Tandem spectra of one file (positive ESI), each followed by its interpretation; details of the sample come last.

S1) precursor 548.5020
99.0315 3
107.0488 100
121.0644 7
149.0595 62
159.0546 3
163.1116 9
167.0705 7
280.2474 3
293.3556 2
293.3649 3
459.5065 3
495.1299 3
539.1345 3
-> Likely Irganox 1076, CCCCCCCCCCCCCCCCCCOC(=O)CCc1cc(C(C)(C)C)c(O)c(C(C)(C)C)c1 or a close isomer (C35H62O3, [M+NH4]+). Likely class: Fatty Acyls. tR 23.5 min.
Structure candidates for C35H62O3 [M+NH4]+, most likely first: Irganox 1076, CCCCCCCCCCCCCCCCCCOC(=O)CCc1cc(C(C)(C)C)c(O)c(C(C)(C)C)c1 (80%); none of these (20%)

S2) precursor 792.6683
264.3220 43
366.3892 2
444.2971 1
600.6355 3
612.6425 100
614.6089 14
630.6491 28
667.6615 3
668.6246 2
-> Likely the lipid HexCer 42:2;O2 (C48H91NO8, [M+H-H2O]+). This scan alone may not settle the call. tR 23.5 min.

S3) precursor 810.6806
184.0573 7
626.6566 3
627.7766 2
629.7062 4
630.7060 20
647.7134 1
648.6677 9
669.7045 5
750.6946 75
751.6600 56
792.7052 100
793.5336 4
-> Tentative composition C48H92NO8+. This scan alone may not settle the call. Much of the strong signal is not assigned to this ion. tR 23.6 min.

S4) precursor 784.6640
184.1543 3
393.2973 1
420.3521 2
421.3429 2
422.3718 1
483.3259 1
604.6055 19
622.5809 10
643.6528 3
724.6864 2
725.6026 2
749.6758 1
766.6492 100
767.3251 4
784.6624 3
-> Tentative composition C46H90NO8+. This scan alone may not settle the call. tR 23.6 min.

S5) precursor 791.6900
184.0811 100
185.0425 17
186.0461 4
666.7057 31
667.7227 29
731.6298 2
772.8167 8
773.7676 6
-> Tentative composition C45H94N2O6P+. The selected precursor is its M+2 isotope peak. tR 23.7 min.

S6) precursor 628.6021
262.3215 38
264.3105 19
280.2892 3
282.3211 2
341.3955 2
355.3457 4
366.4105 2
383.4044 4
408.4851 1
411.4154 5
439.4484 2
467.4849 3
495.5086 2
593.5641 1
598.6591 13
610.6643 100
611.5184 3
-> The ion is C42H78NO2+. This scan alone may not settle the call. Much of the strong signal is not assigned to this ion. tR 23.7 min.

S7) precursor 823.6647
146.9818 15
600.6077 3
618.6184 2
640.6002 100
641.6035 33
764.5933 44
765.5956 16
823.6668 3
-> Losses from the precursor: C3H9N to 764.5933. Ion C46H93N2NaO6P+, likely [M+Na]+ of C46H93N2O6P; structure open. tR 23.7 min.

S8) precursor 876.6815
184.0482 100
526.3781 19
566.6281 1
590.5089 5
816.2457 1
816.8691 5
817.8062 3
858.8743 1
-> Tentative composition C52H95NO7P+. This scan alone may not settle the call. tR 23.8 min.

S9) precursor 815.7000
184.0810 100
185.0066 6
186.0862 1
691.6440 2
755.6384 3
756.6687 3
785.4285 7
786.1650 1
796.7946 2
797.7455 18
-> Tentative composition C47H96N2O6P+. This scan alone may not settle the call. tR 23.9 min.

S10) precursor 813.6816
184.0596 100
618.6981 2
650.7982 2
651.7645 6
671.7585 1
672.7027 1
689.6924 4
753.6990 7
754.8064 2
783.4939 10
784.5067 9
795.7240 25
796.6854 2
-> Tentative composition C47H94N2O6P+. tR 23.9 min.

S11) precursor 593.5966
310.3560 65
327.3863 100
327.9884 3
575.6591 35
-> Tentative composition C38H77N2O2+. This scan alone may not settle the call. Much of the strong signal is not assigned to this ion. tR 24.0 min.

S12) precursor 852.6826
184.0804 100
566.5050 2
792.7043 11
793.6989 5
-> Tentative composition C50H95NO7P+. tR 24.0 min.

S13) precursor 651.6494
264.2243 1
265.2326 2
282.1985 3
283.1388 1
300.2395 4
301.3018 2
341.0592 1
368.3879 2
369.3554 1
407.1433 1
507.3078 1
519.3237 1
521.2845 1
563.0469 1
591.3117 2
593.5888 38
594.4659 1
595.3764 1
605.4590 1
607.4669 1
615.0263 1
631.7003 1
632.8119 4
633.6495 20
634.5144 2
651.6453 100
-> Reads as inorganic or metal-containing ion. This scan alone may not settle the call. tR 24.0 min.

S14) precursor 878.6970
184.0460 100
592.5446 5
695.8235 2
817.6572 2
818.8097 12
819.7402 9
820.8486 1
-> Tentative composition C52H97NO7P+. This scan alone may not settle the call. tR 24.0 min.

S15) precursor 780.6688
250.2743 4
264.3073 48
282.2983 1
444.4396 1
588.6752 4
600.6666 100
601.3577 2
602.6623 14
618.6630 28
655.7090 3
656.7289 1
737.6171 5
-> The ion is C47H90NO7+. This scan alone may not settle the call. tR 24.0 min.

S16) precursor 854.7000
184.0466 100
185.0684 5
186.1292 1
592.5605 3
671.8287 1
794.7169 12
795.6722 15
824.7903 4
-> Tentative composition C50H97NO7P+. This scan alone may not settle the call. tR 24.1 min.

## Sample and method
Mass spectrometer: LTQ Velos ETD
This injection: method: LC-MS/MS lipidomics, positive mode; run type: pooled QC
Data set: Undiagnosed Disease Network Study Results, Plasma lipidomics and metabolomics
